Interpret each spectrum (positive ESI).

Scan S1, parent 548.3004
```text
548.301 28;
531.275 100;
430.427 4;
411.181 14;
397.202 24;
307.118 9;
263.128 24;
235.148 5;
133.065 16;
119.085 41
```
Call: Likely formula C33H38O6 ([M+NH4]+, ion C33H42NO6+). Estimated probability 0.90. Eluted at 2.2 min.
Peak formulas, by exact mass: m/z 119.085 C9H11+; m/z 133.065 C9H9O+; m/z 235.148 C18H19+; m/z 263.128 C15H19O4+; m/z 307.118 C16H19O6+; m/z 397.202 C24H29O5+; m/z 411.181 C24H27O6+; m/z 531.275 C33H39O6+ (NH3 lost); m/z 548.301 precursor

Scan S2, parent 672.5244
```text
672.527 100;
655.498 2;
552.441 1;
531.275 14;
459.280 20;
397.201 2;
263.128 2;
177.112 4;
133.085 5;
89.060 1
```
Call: Tentative composition C34H74NO11+. Estimated probability 0.53. Eluted at 2.2 min.
Peak formulas, by exact mass: m/z 89.060 C4H9O2+; m/z 133.085 C6H13O3+; m/z 177.112 C8H17O4+; m/z 263.128 C15H19O4+; m/z 459.280 C20H43O11+; m/z 655.498 C34H71O11+ (NH3 lost); m/z 672.527 precursor

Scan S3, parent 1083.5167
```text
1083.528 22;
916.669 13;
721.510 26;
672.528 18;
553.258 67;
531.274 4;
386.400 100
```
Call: Tentative composition C66H76NaO12+. This ion alone may not settle the call. Much of the strong signal is not assigned to this ion. Eluted at 2.2 min.

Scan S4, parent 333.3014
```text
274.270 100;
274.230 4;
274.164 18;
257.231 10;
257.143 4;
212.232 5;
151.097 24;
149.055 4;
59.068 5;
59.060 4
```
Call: Tentative composition C19H41O4+. This spectrum alone may not be enough to confirm it. Much of the strong signal is not assigned to this ion. Eluted at 2.2 min.

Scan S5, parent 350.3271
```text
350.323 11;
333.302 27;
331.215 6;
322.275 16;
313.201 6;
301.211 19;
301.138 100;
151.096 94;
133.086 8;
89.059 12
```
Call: Likely formula C19H40O4 ([M+NH4]+, ion C19H44NO4+). Eluted at 2.3 min.

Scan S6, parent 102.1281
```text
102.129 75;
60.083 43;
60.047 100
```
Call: Tentative composition C6H16N+. Much of the strong signal is not assigned to this ion. Eluted at 2.3 min.

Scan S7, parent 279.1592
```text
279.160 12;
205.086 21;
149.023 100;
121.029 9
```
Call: Tentatively Dibutyl phthalate, CCCCOC(=O)c1ccccc1C(=O)OCCCC or a related isomer (C16H22O4, [M+H]+). Likely class: Benzene and substituted derivatives. Estimated probability 0.52. Eluted at 2.4 min.
Candidates for C16H22O4 [M+H]+, with the chance of each: Octyl hydrogen phthalate, CCCCCCCCOC(=O)c1ccccc1C(=O)O: 0.30; Dibutyl phthalate, CCCCOC(=O)c1ccccc1C(=O)OCCCC: 0.11; Butyl isobutyl phthalate, CCCCOC(=O)c1ccccc1C(=O)OCC(C)C: 0.07; Diisobutyl phthalate, CC(C)COC(=O)c1ccccc1C(=O)OCC(C)C: 0.05; MEHP, CCCCC(CC)COC(=O)c1ccccc1C(=O)O: 0.03; other: 0.44
Peak formulas, by exact mass: m/z 121.029 C7H5O2+; m/z 149.023 C8H5O3+; m/z 205.086 C12H13O3+ (C4H10O lost); m/z 279.160 precursor

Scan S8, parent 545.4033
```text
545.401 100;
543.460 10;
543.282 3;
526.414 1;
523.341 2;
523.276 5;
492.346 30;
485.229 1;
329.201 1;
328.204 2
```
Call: Tentative composition C28H58NaO8+. This ion alone may not settle the call. Eluted at 2.4 min.

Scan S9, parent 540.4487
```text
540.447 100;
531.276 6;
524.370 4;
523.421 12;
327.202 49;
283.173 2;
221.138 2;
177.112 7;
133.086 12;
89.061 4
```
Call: Likely formula C28H58O8 ([M+NH4]+, ion C28H62NO8+). Estimated probability 0.87. Eluted at 2.4 min.
Candidates for C28H58O8 [M+NH4]+, with the chance of each: CCCCCCCCCCCCCCOCCOCCOCCOCCOCCOCCOCCO: 0.26; CCCCCCCCCCCCC(C)OCCOCCOCCOCCOCCOCCOCCO (in silico): 0.06; other: 0.68
Peak formulas, by exact mass: m/z 283.173 C12H27O7+; m/z 327.202 C14H31O8+; m/z 523.421 C28H59O8+ (NH3 lost); m/z 540.447 precursor

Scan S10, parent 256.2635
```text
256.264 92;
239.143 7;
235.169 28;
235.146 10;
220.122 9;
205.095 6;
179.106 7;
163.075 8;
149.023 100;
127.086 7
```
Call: Tentative composition C16H34NO+. This spectrum alone may not be enough to confirm it. Much of the strong signal is not assigned to this ion. Eluted at 2.4 min.

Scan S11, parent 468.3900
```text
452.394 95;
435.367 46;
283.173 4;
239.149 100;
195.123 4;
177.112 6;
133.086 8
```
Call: Tentatively Hexaethylene glycol monododecyl ether, CCCCCCCCCCCCOCCOCCOCCOCCOCCOCCO or a related isomer (C24H50O7, [M+NH4]+). Eluted at 2.5 min.

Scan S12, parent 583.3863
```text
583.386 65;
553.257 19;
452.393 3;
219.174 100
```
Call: Tentative composition C33H51N4O5+. Estimated probability 0.57. Eluted at 2.5 min.
Candidates for C33H47N3O5 [M+NH4]+, with the chance of each: CC(C)(C)c1cc(Cn2c(=O)[nH]c(=O)n(Cc3cc(C(C)(C)C)c(O)c(C(C)(C)C)c3)c2=O)cc(C(C)(C)C)c1O: 0.46; other: 0.54
Peak formulas, by exact mass: m/z 219.174 C15H23O+; m/z 583.386 precursor

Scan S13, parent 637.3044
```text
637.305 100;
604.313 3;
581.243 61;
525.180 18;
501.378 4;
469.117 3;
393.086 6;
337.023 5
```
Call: Tentative composition C33H51O8P2+. This ion alone may not settle the call. Estimated probability 0.76. Eluted at 2.5 min.
Peak formulas, by exact mass: m/z 337.023 C11H15O8P2+; m/z 393.086 C15H23O8P2+; m/z 469.117 C21H27O8P2+; m/z 525.180 C25H35O8P2+; m/z 581.243 C29H43O8P2+ (C4H8 lost); m/z 637.305 precursor

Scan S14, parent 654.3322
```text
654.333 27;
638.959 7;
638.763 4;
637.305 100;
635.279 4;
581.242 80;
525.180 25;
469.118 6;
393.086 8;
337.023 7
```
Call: Tentatively CC(C)(C)c1ccc(OP2(=O)OCC3(CO2)COP(=O)(Oc2ccc(C(C)(C)C)cc2C(C)(C)C)OC3)c(C(C)(C)C)c1 (C33H50O8P2, [M+NH4]+). Estimated probability 0.63. Eluted at 2.5 min.
Candidates for C33H50O8P2 [M+NH4]+, with the chance of each: CC(C)(C)c1ccc(OP2(=O)OCC3(CO2)COP(=O)(Oc2ccc(C(C)(C)C)cc2C(C)(C)C)OC3)c(C(C)(C)C)c1: 0.63; other: 0.37
Peak formulas, by exact mass: m/z 337.023 C11H15O8P2+; m/z 393.086 C15H23O8P2+; m/z 469.118 C21H27O8P2+; m/z 525.180 C25H35O8P2+; m/z 581.242 C29H43O8P2+ (C4H11N lost); m/z 637.305 C33H51O8P2+ (NH3 lost); m/z 654.333 precursor

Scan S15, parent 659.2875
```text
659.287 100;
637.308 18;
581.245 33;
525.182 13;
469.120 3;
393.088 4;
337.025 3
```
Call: Tentative composition C33H50NaO8P2+. Estimated probability 0.66. Eluted at 2.5 min.
Candidates for C33H50O8P2 [M+Na]+, with the chance of each: CC(C)(C)c1ccc(OP2(=O)OCC3(CO2)COP(=O)(Oc2ccc(C(C)(C)C)cc2C(C)(C)C)OC3)c(C(C)(C)C)c1: 0.48; other: 0.52
Peak formulas, by exact mass: m/z 469.120 C21H27O8P2+; m/z 525.182 C25H35O8P2+; m/z 581.245 C29H43O8P2+ (C4H7Na lost); m/z 659.287 precursor

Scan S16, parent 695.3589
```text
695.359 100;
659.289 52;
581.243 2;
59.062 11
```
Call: Tentative composition C35H57N2O8P2+. This ion alone may not settle the call. Eluted at 2.5 min.

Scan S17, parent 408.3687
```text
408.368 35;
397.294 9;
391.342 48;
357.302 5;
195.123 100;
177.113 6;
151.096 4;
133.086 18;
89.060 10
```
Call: Tentatively 2-[2-[2-(2-tetradecoxyethoxy)ethoxy]ethoxy]ethanol, CCCCCCCCCCCCCCOCCOCCOCCOCCO or a related isomer (C22H46O5, [M+NH4]+). Likely class: Organooxygen compounds. Estimated probability 0.51. Eluted at 2.5 min.
Candidates for C22H46O5 [M+NH4]+, with the chance of each: 2-[2-[2-(2-tetradecoxyethoxy)ethoxy]ethoxy]ethanol, CCCCCCCCCCCCCCOCCOCCOCCOCCO: 0.51; other: 0.49
Peak formulas, by exact mass: m/z 151.096 C6H15O4+; m/z 195.123 C8H19O5+; m/z 391.342 C22H47O5+ (NH3 lost); m/z 408.368 precursor

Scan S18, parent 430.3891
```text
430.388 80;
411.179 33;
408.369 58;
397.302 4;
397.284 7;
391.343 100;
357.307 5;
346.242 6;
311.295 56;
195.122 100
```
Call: Tentative composition C25H52NO4+. Eluted at 2.5 min.

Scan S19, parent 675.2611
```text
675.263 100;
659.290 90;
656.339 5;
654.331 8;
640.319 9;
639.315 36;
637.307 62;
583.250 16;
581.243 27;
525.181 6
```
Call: Tentative composition C33H50KO8P2+. Much of the strong signal is not assigned to this ion. Eluted at 2.5 min.

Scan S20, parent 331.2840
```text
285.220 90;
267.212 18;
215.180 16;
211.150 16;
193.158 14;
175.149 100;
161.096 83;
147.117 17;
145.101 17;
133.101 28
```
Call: Unknown. Eluted at 2.6 min.

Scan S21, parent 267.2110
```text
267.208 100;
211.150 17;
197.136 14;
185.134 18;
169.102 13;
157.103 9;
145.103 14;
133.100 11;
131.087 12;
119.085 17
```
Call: Low-mass fragments fit 169.102 C13H13+. Eluted at 2.6 min.

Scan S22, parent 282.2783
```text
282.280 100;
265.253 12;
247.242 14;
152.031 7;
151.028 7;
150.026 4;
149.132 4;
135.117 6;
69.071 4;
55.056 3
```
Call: Tentative composition C18H36NO+. Estimated probability 0.53. Eluted at 2.7 min.
Peak formulas, by exact mass: m/z 135.117 C10H15+; m/z 149.132 C11H17+; m/z 247.242 C18H31+ (H2O + NH3 lost); m/z 265.253 C18H33O+ (NH3 lost); m/z 282.280 precursor

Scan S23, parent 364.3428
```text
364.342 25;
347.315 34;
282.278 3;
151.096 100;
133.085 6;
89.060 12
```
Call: Likely 2-[2-(2-tetradecoxyethoxy)ethoxy]ethanol, CCCCCCCCCCCCCCOCCOCCOCCO or a close isomer (C20H42O4, [M+NH4]+). Likely class: Organooxygen compounds. Estimated probability 0.72. Eluted at 2.7 min.
Candidates for C20H42O4 [M+NH4]+, with the chance of each: 2-[2-(2-tetradecoxyethoxy)ethoxy]ethanol, CCCCCCCCCCCCCCOCCOCCOCCO: 0.72; other: 0.28
Peak formulas, by exact mass: m/z 151.096 C6H15O4+; m/z 347.315 C20H43O4+ (NH3 lost); m/z 364.342 precursor

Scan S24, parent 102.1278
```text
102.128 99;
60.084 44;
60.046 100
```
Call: Tentative composition C6H16N+. Much of the strong signal is not assigned to this ion. Eluted at 2.9 min.

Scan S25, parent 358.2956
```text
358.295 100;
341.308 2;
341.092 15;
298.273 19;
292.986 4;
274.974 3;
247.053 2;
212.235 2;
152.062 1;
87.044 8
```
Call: Tentative composition C20H40NO4+. This spectrum alone may not be enough to confirm it. Eluted at 2.9 min.

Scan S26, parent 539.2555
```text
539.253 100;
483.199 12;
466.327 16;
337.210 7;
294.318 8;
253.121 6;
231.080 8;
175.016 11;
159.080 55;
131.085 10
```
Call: Tentative composition C31H40O6P+. Estimated probability 0.64. Eluted at 2.9 min.
Peak formulas, by exact mass: m/z 131.085 C10H11+; m/z 159.080 C11H11O+; m/z 175.016 C6H8O4P+; m/z 231.080 C17H11O+; m/z 539.253 precursor

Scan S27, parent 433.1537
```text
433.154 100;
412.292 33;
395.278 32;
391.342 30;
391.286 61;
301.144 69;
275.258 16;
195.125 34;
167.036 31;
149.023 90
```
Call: Unknown. Eluted at 3.0 min.

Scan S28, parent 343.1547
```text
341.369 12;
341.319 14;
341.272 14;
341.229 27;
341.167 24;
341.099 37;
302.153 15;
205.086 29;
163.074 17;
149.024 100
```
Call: Likely formula C20H22O5 ([M+H]+, ion C20H23O5+). Eluted at 3.0 min.

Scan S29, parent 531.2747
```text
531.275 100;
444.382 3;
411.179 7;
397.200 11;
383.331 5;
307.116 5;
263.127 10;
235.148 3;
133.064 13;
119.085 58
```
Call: Low-mass fragments fit 119.085 C9H11+. Tentative formulas, best first: C33H39O6+ (score 0.49, explains 87%); C26H44O9P+ (score 0.15, explains 90%); C25H43N2O8S+ (score 0.09, explains 90%). Eluted at 3.0 min.

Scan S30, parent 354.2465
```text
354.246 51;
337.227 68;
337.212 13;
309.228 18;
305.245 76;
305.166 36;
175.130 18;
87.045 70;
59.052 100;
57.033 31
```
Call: Low-mass fragments fit 87.045 C4H7O2+, 57.033 C3H5O+. Eluted at 3.0 min.

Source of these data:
Run type: pooled QC
Title: Metabolomics Workbench ST000682 - GNPS - Retinal tissue knockout to study efflux of cholesterol (AGCA1/G1 double KO - TY and LysM cre) - part II
